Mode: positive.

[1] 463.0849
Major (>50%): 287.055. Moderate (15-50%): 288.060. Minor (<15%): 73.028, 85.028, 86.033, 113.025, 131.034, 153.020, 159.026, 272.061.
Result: Likely Kaempferol 3-glucuronide, O=C(O)C1OC(Oc2c(-c3ccc(O)cc3)oc3cc(O)cc(O)c3c2=O)C(O)C(O)C1O or a close isomer (C21H18O12, [M+H]+). Confidence 0.77. RT = 7.8 min.
Peak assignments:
- 287.055 = C15H11O6+
- 131.034 = C5H7O4+
- 85.028 = C4H5O2+
- 73.028 = C3H5O2+
Structure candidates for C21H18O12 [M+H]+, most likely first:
- 0.31 Kaempferol 3-glucuronide, O=C(O)C1OC(Oc2c(-c3ccc(O)cc3)oc3cc(O)cc(O)c3c2=O)C(O)C(O)C1O
- 0.69 something else

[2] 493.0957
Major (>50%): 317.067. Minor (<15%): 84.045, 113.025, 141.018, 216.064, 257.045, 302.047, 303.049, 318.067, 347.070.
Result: Ion C22H21O13+, likely [M+H]+ of C22H20O13; structure open. Likely class: Flavonoids. A better scan would help confirm this. Confidence 0.75. RT = 8.1 min.
Peak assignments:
- 317.067 = C16H13O7+
- 303.049 = C15H11O7+
- 141.018 = C6H5O4+
Structure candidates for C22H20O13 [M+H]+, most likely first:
- 0.14 Methyl quercitin glucuronide, COC(=O)C1OC(Oc2c(-c3ccc(O)c(O)c3)oc3cc(O)cc(O)c3c2=O)C(O)C(O)C1O
- 0.03 CC(=O)OC1OC(Oc2c(-c3ccc(O)c(O)c3)oc3cc(O)cc(O)c3c2=O)C(O)C(O)C1O
- 0.83 something else

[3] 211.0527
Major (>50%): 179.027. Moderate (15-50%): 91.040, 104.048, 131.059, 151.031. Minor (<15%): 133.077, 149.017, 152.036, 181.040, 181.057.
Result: Ion C9H11N2O2S+, likely [M+H]+ of C9H10N2O2S; structure open. Confidence 0.87. RT = 8.8 min.
Peak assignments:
- 179.027 = C8H7N2OS+
- 151.031 = C7H7N2S+
- 149.017 = C7H5N2S+
- 131.059 = C8H7N2+
- 104.048 = C7H6N+
- 91.040 = C6H5N+•

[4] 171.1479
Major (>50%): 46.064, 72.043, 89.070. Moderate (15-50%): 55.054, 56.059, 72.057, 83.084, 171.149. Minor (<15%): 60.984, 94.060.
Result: Ion C9H19N2O+, likely [M+H]+ of C9H18N2O; structure open. Likely class: Organic carbonic acids and derivatives. A better scan would help confirm this. Confidence 0.92. RT = 8.9 min.
Peak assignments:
- 171.149 = precursor
- 89.070 = C3H9N2O+
- 55.054 = C4H7+
- 46.064 = C2H8N+
Structure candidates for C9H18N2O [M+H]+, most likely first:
- 0.35 3-Cyclohexyl-1,1-dimethylurea, CN(C)C(=O)NC1CCCCC1
- 0.65 something else

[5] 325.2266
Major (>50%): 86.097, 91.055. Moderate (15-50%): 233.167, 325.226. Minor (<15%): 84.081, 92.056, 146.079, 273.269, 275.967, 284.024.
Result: Ion formula C21H29N2O+; adduct and structure open. A better scan would help confirm this. RT = 9.1 min

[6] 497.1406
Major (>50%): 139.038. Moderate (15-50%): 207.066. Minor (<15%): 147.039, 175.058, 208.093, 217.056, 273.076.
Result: Formula candidates: C21H25N2O12+, score 0.15. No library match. RT = 9.7 min

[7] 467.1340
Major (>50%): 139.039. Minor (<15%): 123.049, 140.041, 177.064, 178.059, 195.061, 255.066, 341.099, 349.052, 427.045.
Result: Best ion formula, uncertain: C25H23O9+. A better scan would help confirm this. Confidence 0.76. RT = 9.8 min.
Peak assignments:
- 341.099 = C19H17O6+
- 255.066 = C15H11O4+
- 139.039 = C7H7O3+

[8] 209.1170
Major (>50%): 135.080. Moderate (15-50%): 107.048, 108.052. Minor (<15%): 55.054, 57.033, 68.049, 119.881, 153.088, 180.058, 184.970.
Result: Ion C12H17O3+, likely [M+H]+ of C12H16O3; structure open. Confidence 0.75. RT = 10.5 min.
Peak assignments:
- 135.080 = C9H11O+
- 57.033 = C3H5O+
- 55.054 = C4H7+

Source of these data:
Organism: Nepenthes x ventrata
Instrument: Bruker Daltonics maXis series
Run details: extract: polar (methanol buffer); treatment: fed Drosophila melanogaster; method: concentrated injection, positive mode; time: 72 h; material: pitcher tissue
Dataset: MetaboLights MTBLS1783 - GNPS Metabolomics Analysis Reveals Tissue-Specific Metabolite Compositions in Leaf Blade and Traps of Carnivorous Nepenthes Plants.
Keywords: GNPS Metabolomics MetaboLights
Repository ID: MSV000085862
